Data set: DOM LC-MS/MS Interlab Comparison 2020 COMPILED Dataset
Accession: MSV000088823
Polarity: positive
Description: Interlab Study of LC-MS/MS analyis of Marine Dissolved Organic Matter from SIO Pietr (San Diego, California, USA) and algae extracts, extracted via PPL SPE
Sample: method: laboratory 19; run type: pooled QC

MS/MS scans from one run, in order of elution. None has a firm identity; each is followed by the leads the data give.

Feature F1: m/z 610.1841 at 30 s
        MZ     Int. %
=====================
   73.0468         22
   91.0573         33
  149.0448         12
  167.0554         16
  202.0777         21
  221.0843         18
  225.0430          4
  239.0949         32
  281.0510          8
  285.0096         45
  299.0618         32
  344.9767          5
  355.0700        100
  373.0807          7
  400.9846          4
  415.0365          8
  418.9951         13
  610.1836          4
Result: Reads as siloxane background ion. Estimated probability 0.95.

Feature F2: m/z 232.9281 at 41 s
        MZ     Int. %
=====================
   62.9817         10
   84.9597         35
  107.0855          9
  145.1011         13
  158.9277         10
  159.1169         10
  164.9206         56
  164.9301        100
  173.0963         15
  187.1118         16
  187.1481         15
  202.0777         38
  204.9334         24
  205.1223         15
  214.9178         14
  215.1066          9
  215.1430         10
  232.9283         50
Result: Reads as inorganic or metal-containing ion. A better scan would help confirm this. Estimated probability 0.78.

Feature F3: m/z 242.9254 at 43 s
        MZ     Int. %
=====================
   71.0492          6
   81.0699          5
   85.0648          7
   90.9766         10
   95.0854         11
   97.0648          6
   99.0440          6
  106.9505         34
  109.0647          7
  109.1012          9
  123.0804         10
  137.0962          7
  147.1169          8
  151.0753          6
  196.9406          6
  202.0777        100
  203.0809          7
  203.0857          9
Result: No formula scored well. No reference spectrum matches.

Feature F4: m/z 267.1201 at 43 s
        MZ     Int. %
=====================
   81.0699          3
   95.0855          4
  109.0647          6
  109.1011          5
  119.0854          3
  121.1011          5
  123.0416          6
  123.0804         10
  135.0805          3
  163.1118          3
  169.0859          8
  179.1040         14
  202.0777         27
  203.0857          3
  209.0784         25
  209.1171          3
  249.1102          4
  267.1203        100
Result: Ion C12H20NaO5+, likely [M+Na]+ of C12H20O5; structure open. Estimated probability 0.85.
Peaks:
  81.0699 C6H9+
  95.0855 C7H11+
  109.0647 C7H9O+
  109.1011 C8H13+
  119.0854 C9H11+
  135.0805 C9H11O+
  163.1118 C11H15O+
  169.0859 C9H13O3+ loss of C3H7NaO2
  179.1040 C9H16NaO2+ loss of C3H4O3
  209.0784 C9H14NaO4+ loss of C3H6O
  209.1171 C12H17O3+ loss of H3NaO2
  249.1102 C12H18NaO4+ loss of H2O
  267.1203 precursor

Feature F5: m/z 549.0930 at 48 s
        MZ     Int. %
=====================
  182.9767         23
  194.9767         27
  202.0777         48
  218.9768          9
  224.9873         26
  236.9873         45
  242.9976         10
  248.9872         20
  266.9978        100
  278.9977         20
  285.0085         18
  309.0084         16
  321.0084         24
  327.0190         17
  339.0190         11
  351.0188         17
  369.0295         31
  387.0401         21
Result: Mass differences fit C6H10O5 to 387.0401, C6H12O6 to 369.0295, C12H20O10 to 224.9873. Formula candidates: C17H25O20+ (score 0.86, explains 94%); C21H27O13P2+ (score 0.09, explains 97%). If right, neutral C17H24O20, [M+H]+. If C17H25O20+: peaks explained: 387.0401 C11H15O15+, 369.0295 C11H13O14+, 351.0188 C11H11O13+, 339.0190 C10H11O13+, 327.0190 C9H11O13+, 321.0084 C10H9O12+, 309.0084 C9H9O12+, 285.0085 C7H9O12+, 278.9977 C8H7O11+, 266.9978 C7H7O11+, 248.9872 C7H5O10+, 242.9976 C5H7O11+, 236.9873 C6H5O10+, 224.9873 C5H5O10+, 194.9767 C4H3O9+, 182.9767 C3H3O9+. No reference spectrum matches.

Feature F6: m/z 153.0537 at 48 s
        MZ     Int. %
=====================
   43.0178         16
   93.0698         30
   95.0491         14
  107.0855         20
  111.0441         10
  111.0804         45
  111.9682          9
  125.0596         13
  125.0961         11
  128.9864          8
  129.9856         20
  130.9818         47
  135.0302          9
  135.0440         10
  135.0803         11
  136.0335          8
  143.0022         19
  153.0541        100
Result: Mass differences fit H2O to 135.0440, CO to 125.0596, C2H2O to 111.0441. By mass alone: 125.0596 C7H9O2+, 111.0441 C6H7O2+, 95.0491 C6H7O+, 93.0698 C7H9+, 43.0178 C2H3O+. No formula scored well. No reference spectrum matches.

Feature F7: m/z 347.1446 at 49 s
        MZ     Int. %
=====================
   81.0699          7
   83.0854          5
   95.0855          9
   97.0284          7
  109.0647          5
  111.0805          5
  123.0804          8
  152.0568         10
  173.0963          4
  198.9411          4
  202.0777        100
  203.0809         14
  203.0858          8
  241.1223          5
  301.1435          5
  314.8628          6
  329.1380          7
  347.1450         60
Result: By mass alone: 111.0805 C7H11O+, 109.0647 C7H9O+, 97.0284 C5H5O2+, 95.0855 C7H11+, 83.0854 C6H11+, 81.0699 C6H9+. No formula scored well. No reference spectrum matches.

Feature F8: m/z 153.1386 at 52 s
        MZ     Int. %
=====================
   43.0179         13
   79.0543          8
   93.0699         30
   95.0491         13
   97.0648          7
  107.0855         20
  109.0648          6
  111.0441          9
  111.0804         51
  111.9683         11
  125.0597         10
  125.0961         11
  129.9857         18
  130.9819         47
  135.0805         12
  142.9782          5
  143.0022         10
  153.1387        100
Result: Best ion formula, uncertain: C9H17N2+. Another ion of the same compound would help confirm this.
